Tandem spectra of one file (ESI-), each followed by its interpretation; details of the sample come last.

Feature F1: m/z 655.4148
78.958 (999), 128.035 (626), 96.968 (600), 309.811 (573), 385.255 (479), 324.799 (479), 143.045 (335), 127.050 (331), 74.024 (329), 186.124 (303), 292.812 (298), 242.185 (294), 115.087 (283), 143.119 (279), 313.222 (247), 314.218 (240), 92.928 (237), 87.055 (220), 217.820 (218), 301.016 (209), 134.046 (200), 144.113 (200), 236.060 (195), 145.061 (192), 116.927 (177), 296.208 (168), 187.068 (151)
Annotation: Fragments with one fitting formula: 145.061 C5H9N2O3-, 144.113 C6H14N3O-, 143.045 C5H7N2O3-, 128.035 C5H6NO3-, 127.050 C5H7N2O2-, 115.087 C5H11N2O-, 87.055 C3H7N2O-, 74.024 C2H4NO2-. Commonly read as 74.024 (glycinate), though other structures fit. No formula scored well. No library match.

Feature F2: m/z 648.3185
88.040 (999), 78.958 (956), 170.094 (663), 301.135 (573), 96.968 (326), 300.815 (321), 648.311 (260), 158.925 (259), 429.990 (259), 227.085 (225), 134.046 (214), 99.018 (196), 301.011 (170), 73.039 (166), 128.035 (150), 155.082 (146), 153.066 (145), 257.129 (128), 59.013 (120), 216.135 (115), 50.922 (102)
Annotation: Fragments with one fitting formula: 155.082 C7H11N2O2-, 153.066 C7H9N2O2-, 128.035 C5H6NO3-, 88.040 C3H6NO2-, 59.013 C2H3O2-. No formula scored well. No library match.

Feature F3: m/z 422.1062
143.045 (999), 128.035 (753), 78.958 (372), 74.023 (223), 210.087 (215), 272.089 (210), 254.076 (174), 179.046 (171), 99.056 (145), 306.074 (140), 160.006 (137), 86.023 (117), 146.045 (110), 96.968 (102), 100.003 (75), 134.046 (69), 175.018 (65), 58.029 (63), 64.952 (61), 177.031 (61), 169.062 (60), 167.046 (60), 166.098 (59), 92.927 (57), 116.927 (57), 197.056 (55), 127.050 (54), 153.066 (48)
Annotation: Fragments with one fitting formula: 146.045 C5H8NO4-, 143.045 C5H7N2O3-, 128.035 C5H6NO3-, 127.050 C5H7N2O2-, 100.003 C3H2NO3-, 99.056 C4H7N2O-, 86.023 C3H4NO2-. No formula scored well. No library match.

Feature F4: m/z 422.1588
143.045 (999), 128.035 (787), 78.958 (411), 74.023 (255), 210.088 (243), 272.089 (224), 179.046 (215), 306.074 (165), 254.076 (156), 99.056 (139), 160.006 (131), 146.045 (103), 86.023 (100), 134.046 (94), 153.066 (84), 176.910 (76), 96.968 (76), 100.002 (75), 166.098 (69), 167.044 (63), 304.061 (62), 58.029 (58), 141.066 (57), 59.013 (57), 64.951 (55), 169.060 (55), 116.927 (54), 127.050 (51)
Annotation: Fragments with one fitting formula: 153.066 C7H9N2O2-, 146.045 C5H8NO4-, 143.045 C5H7N2O3-, 141.066 C6H9N2O2-, 128.035 C5H6NO3-, 127.050 C5H7N2O2-, 99.056 C4H7N2O-, 86.023 C3H4NO2-, 74.023 C2H4NO2-, 59.013 C2H3O2-. Commonly read as 74.023 (glycinate), though other structures fit. No formula scored well. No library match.

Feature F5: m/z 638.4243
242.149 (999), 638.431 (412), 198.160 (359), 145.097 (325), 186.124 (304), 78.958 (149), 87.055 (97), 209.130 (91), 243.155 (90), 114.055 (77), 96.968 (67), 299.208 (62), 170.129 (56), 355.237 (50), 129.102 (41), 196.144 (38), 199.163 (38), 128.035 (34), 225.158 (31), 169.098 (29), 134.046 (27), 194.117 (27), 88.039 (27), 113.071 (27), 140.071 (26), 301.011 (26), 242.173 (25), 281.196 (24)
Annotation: Fragments with one fitting formula: 145.097 C6H13N2O2-, 114.055 C5H8NO2-, 87.055 C3H7N2O-. No formula scored well. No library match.

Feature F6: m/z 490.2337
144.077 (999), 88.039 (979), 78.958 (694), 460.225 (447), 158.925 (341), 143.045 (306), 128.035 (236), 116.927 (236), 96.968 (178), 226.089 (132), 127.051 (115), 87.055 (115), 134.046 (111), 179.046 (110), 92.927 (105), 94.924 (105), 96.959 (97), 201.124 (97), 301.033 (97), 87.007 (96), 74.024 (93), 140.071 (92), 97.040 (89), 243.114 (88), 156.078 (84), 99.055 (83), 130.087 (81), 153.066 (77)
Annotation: Ion formula probably C28H32N3O5-. Estimated probability 0.58.
Peaks: m/z 201.124 C9H17N2O3-; m/z 179.046 C8H7N2O3-; m/z 156.078 C6H10N3O2-; m/z 153.066 C7H9N2O2-; m/z 144.077 C5H10N3O2-; m/z 143.045 C5H7N2O3-; m/z 140.071 C7H10NO2-; m/z 134.046 C4H8NO4-; m/z 130.087 C6H12NO2-; m/z 128.035 C5H6NO3-; m/z 127.051 C5H7N2O2-; m/z 99.055 C4H7N2O-; m/z 97.040 C4H5N2O-; m/z 88.039 C3H6NO2-; m/z 87.055 C3H7N2O-; m/z 87.007 C3H3O3-; m/z 74.024 C2H4NO2-

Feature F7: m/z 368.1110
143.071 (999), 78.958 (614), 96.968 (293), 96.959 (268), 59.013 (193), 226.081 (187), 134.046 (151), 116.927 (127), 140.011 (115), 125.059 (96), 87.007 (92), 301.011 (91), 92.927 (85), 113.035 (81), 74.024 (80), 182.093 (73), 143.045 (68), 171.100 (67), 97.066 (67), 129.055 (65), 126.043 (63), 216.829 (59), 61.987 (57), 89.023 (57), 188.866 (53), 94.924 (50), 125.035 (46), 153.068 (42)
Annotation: Fragments with one fitting formula: 143.071 C7H11O3-, 143.045 C5H7N2O3-, 129.055 C6H9O3-, 113.035 C4H5N2O2-, 97.066 C6H9O-, 89.023 C3H5O3-, 87.007 C3H3O3-, 74.024 C2H4NO2-, 59.013 C2H3O2-. No formula scored well. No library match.

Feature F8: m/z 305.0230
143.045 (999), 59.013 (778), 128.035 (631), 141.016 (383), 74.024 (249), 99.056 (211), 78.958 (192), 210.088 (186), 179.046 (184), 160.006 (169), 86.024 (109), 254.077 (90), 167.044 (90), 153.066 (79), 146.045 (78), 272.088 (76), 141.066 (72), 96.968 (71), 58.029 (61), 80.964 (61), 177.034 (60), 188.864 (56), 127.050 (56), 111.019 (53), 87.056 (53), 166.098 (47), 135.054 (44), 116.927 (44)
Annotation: Fragments with one fitting formula: 111.019 C4H3N2O2-, 99.056 C4H7N2O-, 87.056 C3H7N2O-, 86.024 C3H4NO2-, 74.024 C2H4NO2-, 59.013 C2H3O2-. Commonly read as 74.024 (glycinate), though other structures fit. No formula scored well. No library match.

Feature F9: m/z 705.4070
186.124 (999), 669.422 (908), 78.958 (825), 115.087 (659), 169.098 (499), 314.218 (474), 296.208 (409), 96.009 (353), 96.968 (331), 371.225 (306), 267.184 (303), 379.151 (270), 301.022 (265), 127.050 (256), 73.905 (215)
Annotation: Fragments with one fitting formula: 127.050 C5H7N2O2-, 115.087 C5H11N2O-, 96.009 C4H2NO2-. No formula scored well. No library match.

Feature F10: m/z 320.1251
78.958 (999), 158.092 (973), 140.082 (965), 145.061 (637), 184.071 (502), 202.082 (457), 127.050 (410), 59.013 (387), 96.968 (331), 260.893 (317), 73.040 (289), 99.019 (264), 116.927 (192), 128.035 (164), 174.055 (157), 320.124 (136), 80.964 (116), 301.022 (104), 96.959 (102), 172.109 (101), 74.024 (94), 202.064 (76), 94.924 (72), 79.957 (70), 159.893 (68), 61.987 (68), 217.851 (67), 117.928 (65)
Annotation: Ion formula probably C15H18N3O5-. Estimated probability 0.58.
Peaks: m/z 320.124 precursor; m/z 202.082 C7H12N3O4- loss of C8H6O; m/z 184.071 C7H10N3O3- loss of C8H8O2; m/z 174.055 C10H8NO2- loss of C5H10N2O3; m/z 158.092 C6H12N3O2- loss of C9H6O3; m/z 145.061 C5H9N2O3- loss of C10H9NO2; m/z 140.082 C6H10N3O- loss of C9H8O4; m/z 128.035 C5H6NO3- loss of C10H12N2O2; m/z 127.050 C5H7N2O2- loss of C10H11NO3; m/z 99.019 C3H3N2O2-; m/z 74.024 C2H4NO2-; m/z 73.040 C2H5N2O-; m/z 59.013 C2H3O2-
Chance of each structure for C15H19N3O5 [M-H]-: NC(=O)CCC(NC(=O)CNC(=O)Cc1ccccc1)C(=O)O (in silico), p=0.10; other, p=0.90

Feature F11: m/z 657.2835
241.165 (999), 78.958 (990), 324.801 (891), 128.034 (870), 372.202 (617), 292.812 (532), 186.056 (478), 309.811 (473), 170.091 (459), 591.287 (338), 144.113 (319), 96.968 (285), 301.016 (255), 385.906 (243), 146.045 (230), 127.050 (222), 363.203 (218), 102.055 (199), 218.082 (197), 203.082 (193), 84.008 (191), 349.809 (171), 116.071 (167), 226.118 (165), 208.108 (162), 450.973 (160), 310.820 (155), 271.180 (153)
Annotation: Fragments with one fitting formula: 146.045 C5H8NO4-, 144.113 C6H14N3O-, 128.034 C5H6NO3-, 127.050 C5H7N2O2-, 116.071 C5H10NO2-, 102.055 C4H8NO2-, 84.008 C3H2NO2-. No formula scored well. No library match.

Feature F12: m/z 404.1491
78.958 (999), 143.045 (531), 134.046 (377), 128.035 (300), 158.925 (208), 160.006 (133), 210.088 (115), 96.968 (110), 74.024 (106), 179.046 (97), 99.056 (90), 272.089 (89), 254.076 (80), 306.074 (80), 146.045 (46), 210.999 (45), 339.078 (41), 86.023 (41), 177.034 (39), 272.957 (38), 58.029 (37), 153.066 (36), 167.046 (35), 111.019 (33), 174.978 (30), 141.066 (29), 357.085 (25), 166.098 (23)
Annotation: Fragments with one fitting formula: 143.045 C5H7N2O3-, 128.035 C5H6NO3-, 99.056 C4H7N2O-, 74.024 C2H4NO2-. No formula scored well. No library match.

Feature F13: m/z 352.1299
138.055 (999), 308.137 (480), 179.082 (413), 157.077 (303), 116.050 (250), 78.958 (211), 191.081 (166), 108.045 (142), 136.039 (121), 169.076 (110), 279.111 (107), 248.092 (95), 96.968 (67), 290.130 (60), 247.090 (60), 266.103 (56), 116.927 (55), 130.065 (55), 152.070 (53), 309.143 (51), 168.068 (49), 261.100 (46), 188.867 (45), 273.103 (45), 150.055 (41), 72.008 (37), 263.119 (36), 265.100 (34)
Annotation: Tentatively Cc1ncc(CO)c(C2NC(C(=O)O)Cc3c2[nH]c2ccccc32)c1O or a related isomer (C19H19N3O4, [M-H]-). Class: Harmala alkaloids. Estimated probability 0.52.
Peaks: m/z 308.137 C18H18N3O2- loss of CO2; m/z 279.111 C17H15N2O2- loss of C2H3NO2; m/z 261.100 C17H13N2O- loss of C2H5NO3; m/z 248.092 C13H14NO4- loss of C6H4N2; m/z 191.081 C10H11N2O2- loss of C9H7NO2; m/z 179.082 C9H11N2O2- loss of C10H7NO2; m/z 169.076 C11H9N2- loss of C8H9NO4; m/z 157.077 C10H9N2- loss of C9H9NO4; m/z 152.070 C8H10NO2-; m/z 150.055 C8H8NO2-; m/z 138.055 C7H8NO2-; m/z 136.039 C7H6NO2-; m/z 130.065 C9H8N-; m/z 116.050 C8H6N-; m/z 108.045 C6H6NO-
Chance of each structure for C19H19N3O4 [M-H]-: Cc1ncc(CO)c(C2NC(C(=O)O)Cc3c2[nH]c2ccccc32)c1O, p=0.41; other, p=0.59

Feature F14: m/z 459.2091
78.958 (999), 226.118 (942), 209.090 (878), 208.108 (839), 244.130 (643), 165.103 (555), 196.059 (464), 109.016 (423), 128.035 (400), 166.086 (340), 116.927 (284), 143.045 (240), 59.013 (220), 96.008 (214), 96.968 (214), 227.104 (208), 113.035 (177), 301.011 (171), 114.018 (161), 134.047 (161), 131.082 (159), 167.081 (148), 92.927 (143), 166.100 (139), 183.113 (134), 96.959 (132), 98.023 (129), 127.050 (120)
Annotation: Fragments with one fitting formula: 143.045 C5H7N2O3-, 131.082 C5H11N2O2-, 128.035 C5H6NO3-, 127.050 C5H7N2O2-, 113.035 C4H5N2O2-, 96.008 C4H2NO2-, 59.013 C2H3O2-. No formula scored well. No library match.

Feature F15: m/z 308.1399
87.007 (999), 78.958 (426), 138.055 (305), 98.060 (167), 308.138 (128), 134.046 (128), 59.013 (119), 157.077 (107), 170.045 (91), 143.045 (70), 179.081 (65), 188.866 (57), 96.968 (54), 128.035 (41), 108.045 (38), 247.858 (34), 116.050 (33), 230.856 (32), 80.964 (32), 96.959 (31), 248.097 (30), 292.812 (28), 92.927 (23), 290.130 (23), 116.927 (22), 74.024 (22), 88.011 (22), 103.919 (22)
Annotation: Ion formula probably C18H18N3O2-. Estimated probability 0.82.
Peaks: m/z 308.138 precursor; m/z 179.081 C9H11N2O2- loss of C9H7N; m/z 157.077 C10H9N2- loss of C8H9NO2; m/z 138.055 C7H8NO2- loss of C11H10N2; m/z 98.060 C5H8NO-; m/z 59.013 C2H3O2-

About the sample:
Source given for the study: Rattus norvegicus
Mass spectrometer: Thermo Q Exactive HF-X Orbitrap
Method: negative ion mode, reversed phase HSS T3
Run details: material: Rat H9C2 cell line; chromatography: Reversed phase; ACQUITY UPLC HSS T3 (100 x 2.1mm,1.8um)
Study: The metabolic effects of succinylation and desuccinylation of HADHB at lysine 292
